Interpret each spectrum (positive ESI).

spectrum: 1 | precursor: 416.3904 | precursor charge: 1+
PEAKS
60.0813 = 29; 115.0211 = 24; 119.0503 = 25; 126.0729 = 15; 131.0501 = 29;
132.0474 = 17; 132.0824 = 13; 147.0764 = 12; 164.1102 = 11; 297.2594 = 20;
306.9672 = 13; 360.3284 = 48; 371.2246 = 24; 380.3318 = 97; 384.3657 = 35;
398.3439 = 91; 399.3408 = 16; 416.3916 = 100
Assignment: Precursor loses C4H8 to 360.3284. Fragments with one fitting formula: 60.0813 C3H10N+. RT 933 s.

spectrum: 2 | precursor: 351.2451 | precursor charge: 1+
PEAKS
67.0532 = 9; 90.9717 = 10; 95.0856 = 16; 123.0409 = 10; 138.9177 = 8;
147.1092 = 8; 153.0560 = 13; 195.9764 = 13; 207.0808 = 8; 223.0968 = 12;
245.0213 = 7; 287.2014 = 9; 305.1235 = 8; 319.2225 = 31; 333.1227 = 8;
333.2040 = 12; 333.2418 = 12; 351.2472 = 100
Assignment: Fragments with one fitting formula: 95.0856 C7H11+. RT 934 s.

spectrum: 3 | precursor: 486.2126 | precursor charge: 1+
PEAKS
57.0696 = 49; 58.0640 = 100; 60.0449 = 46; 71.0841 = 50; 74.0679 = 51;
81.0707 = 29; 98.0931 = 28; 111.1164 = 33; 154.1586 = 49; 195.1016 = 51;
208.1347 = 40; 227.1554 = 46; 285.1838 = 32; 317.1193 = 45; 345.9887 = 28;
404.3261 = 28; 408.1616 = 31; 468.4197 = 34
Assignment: Fragments with one fitting formula: 154.1586 C10H20N+, 111.1164 C8H15+, 81.0707 C6H9+, 60.0449 C2H6NO+, 58.0640 C3H8N+, 57.0696 C4H9+. RT 935 s.

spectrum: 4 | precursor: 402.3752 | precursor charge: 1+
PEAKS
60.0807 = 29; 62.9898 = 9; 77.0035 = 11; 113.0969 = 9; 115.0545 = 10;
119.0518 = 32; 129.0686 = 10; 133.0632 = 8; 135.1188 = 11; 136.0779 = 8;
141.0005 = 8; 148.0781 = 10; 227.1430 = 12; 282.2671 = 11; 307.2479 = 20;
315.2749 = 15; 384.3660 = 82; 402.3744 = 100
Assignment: Precursor loses H2O to 384.3660. Fragments with one fitting formula: 115.0545 C9H7+, 113.0969 C7H13O+, 60.0807 C3H10N+. RT 935 s.

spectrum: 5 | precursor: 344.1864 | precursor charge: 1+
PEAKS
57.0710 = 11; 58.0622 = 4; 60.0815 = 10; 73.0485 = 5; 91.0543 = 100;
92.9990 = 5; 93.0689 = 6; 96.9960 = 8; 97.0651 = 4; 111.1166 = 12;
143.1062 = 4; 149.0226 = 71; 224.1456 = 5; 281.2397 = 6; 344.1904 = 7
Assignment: Best ion formula, uncertain: C20H26NO4+. (p = 0.84). RT 940 s.
Fragment ions: 224.1456 = C16H18N+ | 149.0226 = C8H5O3+ | 143.1062 = C8H15O2+ | 111.1166 = C8H15+ | 97.0651 = C6H9O+ | 93.0689 = C7H9+ | 91.0543 = C7H7+ | 60.0815 = C3H10N+ | 57.0710 = C4H9+

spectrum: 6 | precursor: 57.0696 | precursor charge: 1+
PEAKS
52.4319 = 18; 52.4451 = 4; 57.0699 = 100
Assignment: Best ion formula, uncertain: C4H9+. Possibly formed in the source. RT 941 s.

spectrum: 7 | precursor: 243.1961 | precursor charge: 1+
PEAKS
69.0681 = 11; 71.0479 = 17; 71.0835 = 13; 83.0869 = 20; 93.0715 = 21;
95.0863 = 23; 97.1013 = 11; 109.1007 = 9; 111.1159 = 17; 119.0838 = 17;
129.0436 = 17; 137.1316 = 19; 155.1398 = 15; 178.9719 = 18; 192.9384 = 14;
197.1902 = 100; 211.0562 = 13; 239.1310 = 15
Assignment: Likely formula C14H26O3 ([M+H]+, ion C14H27O3+). (p = 0.81). RT 941 s.
Fragment ions: 197.1902 = C13H25O+ loss of CH2O2 | 137.1316 = C10H17+ | 111.1159 = C8H15+ | 109.1007 = C8H13+ | 97.1013 = C7H13+ | 95.0863 = C7H11+ | 83.0869 = C6H11+

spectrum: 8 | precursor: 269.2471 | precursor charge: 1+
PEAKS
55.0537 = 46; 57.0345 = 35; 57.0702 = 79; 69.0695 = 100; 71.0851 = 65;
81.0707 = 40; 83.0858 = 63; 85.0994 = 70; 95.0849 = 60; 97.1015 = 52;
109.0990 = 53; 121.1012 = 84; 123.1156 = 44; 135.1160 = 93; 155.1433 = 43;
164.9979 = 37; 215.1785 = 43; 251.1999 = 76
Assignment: Likely the lipid FA 17:1 (C17H32O2, [M+H]+). (p = 0.88). RT 942 s.
Fragment ions: 155.1433 = C10H19O+ | 135.1160 = C10H15+ | 121.1012 = C9H13+ | 97.1015 = C7H13+ | 95.0849 = C7H11+ | 83.0858 = C6H11+ | 81.0707 = C6H9+ | 71.0851 = C5H11+ | 69.0695 = C5H9+ | 57.0702 = C4H9+ | 57.0345 = C3H5O+ | 55.0537 = C4H7+

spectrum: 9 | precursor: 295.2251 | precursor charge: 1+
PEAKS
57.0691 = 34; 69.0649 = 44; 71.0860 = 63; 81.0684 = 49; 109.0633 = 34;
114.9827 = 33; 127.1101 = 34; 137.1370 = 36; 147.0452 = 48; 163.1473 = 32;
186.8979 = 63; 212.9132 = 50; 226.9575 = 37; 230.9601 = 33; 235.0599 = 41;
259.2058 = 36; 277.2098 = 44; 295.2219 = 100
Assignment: Fragments with one fitting formula: 71.0860 C5H11+, 57.0691 C4H9+. RT 942 s.

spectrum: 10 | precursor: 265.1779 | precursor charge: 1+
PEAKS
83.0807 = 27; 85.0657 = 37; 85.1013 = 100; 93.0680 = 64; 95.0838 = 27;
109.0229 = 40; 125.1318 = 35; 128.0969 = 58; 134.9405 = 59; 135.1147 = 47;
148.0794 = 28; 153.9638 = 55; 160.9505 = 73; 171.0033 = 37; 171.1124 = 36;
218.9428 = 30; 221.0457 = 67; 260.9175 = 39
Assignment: The ion is C14H26NaO3+. Another ion of the same compound would help confirm this. Much of the strong signal is not assigned to this ion. RT 943 s.

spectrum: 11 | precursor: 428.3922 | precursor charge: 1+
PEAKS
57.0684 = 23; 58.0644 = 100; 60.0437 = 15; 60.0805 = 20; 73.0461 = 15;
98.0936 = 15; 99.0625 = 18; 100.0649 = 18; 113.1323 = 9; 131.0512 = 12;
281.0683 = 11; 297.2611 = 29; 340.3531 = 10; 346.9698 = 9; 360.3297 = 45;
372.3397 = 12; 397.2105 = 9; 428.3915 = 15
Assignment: Precursor loses C5H8 to 360.3297. Fragments with one fitting formula: 113.1323 C8H17+, 60.0805 C3H10N+, 60.0437 C2H6NO+, 58.0644 C3H8N+. RT 945 s.

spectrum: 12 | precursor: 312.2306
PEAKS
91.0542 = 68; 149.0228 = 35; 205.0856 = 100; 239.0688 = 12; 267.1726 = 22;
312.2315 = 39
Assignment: Precursor loses C2H7N to 267.1726. Fragments with one fitting formula: 91.0542 C7H7+. Commonly read as 91.0542 (benzyl or tropylium), though other structures fit. RT 946 s.

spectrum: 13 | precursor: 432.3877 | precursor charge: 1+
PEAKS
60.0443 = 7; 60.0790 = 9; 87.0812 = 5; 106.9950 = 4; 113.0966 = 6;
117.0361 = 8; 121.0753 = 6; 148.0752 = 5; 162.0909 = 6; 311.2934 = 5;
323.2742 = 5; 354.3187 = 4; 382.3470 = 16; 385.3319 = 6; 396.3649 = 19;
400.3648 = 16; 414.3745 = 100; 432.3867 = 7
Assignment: Precursor loses H2O to 414.3745, 2 H2O to 396.3649. Tentative formulas, best first: C28H50NO2+ (65% of fragment height). The first would be C28H49NO2 as [M+H]+. If C28H50NO2+: fragments: 414.3745 C28H48NO+, 396.3649 C28H46N+, 382.3470 C27H44N+, 354.3187 C25H40N+, 311.2934 C20H39O2+, 162.0909 C10H12NO+, 148.0752 C9H10NO+, 113.0966 C7H13O+, 87.0812 C5H11O+, 60.0443 C2H6NO+. RT 946 s.

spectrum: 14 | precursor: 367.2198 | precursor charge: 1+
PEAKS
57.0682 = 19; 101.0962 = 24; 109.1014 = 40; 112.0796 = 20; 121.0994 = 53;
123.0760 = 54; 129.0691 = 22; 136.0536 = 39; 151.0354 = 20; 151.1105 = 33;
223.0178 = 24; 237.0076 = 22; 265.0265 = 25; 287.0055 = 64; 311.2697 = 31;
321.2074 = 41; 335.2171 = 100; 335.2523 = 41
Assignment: Fragments with one fitting formula: 109.1014 C8H13+. RT 948 s.

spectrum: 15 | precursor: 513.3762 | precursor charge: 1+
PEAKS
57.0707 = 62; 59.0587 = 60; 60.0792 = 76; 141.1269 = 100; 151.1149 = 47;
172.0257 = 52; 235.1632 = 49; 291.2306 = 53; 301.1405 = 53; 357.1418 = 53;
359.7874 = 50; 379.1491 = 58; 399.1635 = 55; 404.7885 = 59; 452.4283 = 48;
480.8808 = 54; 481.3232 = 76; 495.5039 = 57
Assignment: Fragments with one fitting formula: 57.0707 C4H9+. RT 949 s.

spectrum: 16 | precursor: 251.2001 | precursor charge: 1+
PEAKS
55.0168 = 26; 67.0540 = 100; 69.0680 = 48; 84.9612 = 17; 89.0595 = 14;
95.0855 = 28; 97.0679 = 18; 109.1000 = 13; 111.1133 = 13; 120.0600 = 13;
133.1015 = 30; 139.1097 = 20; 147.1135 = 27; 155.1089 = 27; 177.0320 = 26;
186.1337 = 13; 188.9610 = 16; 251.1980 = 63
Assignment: Fragments with one fitting formula: 133.1015 C10H13+, 95.0855 C7H11+, 89.0595 C4H9O2+, 67.0540 C5H7+, 55.0168 C3H3O+. RT 949 s.

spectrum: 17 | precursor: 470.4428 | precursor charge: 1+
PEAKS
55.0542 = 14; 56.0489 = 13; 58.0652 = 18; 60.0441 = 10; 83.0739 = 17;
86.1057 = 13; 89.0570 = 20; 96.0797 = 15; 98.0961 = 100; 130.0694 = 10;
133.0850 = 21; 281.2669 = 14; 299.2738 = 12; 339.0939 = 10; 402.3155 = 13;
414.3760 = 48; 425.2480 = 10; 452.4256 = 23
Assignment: Fragments with one fitting formula: 98.0961 C6H12N+, 60.0441 C2H6NO+, 58.0652 C3H8N+, 56.0489 C3H6N+, 55.0542 C4H7+. RT 950 s.

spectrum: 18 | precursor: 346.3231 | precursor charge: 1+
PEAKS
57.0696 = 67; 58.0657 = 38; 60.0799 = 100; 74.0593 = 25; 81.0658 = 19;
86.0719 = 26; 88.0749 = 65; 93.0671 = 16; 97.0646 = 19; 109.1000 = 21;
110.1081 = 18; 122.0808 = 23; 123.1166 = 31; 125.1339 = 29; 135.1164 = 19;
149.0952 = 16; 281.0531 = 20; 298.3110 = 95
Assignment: Fragments with one fitting formula: 125.1339 C9H17+, 123.1166 C9H15+, 122.0808 C4H12NO3+, 88.0749 C4H10NO+, 74.0593 C3H8NO+, 60.0799 C3H10N+, 58.0657 C3H8N+, 57.0696 C4H9+. RT 951 s.

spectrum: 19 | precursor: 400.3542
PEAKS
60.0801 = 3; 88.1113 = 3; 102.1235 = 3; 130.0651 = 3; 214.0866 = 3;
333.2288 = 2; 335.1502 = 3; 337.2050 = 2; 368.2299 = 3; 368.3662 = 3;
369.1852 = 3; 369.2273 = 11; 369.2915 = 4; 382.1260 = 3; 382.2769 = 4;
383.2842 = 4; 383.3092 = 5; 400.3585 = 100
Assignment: Fragments with one fitting formula: 130.0651 C9H8N+, 88.1113 C5H14N+, 60.0801 C3H10N+. Commonly read as 130.0651 (indole methylene), though other structures fit. RT 952 s.

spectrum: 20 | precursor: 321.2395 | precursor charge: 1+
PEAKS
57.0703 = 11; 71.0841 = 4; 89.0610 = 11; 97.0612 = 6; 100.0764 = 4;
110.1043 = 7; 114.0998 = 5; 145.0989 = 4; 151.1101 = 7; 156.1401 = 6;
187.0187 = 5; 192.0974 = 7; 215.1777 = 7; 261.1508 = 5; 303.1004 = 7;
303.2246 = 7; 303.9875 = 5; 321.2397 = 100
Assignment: Fragments with one fitting formula: 89.0610 C4H9O2+, 57.0703 C4H9+. Commonly read as 89.0610 (polyethylene glycol unit), though other structures fit. RT 952 s.

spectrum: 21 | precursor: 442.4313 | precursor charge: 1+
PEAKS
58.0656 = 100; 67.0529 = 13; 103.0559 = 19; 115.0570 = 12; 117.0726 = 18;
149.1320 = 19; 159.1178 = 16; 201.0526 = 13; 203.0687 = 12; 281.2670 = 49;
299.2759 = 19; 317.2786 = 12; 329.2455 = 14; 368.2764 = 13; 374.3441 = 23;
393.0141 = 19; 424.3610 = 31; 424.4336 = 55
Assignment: Fragments with one fitting formula: 159.1178 C12H15+, 58.0656 C3H8N+. RT 954 s.

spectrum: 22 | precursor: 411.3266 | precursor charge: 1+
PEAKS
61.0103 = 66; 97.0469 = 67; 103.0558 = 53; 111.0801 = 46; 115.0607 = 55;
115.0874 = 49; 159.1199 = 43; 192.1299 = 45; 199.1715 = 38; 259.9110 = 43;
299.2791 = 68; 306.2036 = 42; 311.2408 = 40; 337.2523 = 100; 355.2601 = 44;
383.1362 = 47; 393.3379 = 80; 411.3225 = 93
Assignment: Fragments with one fitting formula: 115.0874 C5H11N2O+. RT 955 s.

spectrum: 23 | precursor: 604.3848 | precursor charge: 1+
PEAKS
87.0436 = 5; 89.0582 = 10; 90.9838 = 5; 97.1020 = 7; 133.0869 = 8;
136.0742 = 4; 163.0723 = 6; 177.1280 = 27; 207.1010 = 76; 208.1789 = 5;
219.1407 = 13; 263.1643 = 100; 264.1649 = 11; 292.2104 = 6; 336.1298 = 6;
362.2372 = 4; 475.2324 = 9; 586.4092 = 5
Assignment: Likely Cc1cc(CCC(=O)OCCOCCOCCOC(=O)CCc2cc(C)c(O)c(C(C)(C)C)c2)cc(C(C)(C)C)c1O or a close isomer (C34H50O8, [M+NH4]+). (p = 0.89). RT 956 s.
Fragment ions: 475.2324 = C26H35O8+ | 292.2104 = C14H30NO5+ | 263.1643 = C16H23O3+ | 207.1010 = C12H15O3+ | 177.1280 = C12H17O+ | 97.1020 = C7H13+ | 87.0436 = C4H7O2+
Structure candidates for C34H50O8 [M+NH4]+, most likely first: Cc1cc(CCC(=O)OCCOCCOCCOC(=O)CCc2cc(C)c(O)c(C(C)(C)C)c2)cc(C(C)(C)C)c1O, p=0.34 | Cc1cc(O)c(C(C)(C)C)cc1CCC(=O)OCCOCCOCCOC(=O)CCc1cc(C(C)(C)C)c(O)cc1C, p=0.05 | something else, p=0.61

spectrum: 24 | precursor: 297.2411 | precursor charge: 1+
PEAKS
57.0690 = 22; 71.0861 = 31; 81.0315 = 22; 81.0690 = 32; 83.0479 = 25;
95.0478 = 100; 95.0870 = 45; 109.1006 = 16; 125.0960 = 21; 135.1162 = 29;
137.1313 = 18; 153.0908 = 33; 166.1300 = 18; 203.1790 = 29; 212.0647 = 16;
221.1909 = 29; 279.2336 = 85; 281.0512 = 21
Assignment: Fragments with one fitting formula: 95.0870 C7H11+, 71.0861 C5H11+, 57.0690 C4H9+. RT 956 s.

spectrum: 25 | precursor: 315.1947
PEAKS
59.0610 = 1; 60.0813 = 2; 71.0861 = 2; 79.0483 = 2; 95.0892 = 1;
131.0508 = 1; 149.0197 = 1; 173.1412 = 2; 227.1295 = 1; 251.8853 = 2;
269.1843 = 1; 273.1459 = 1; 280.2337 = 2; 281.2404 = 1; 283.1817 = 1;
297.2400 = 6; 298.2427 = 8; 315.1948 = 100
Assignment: Best ion formula, uncertain: C20H27O3+. The call may need more than this one scan. RT 958 s.

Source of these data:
Instrument: 6545 Q-TOF LC/MS
Run type: blank
Dataset: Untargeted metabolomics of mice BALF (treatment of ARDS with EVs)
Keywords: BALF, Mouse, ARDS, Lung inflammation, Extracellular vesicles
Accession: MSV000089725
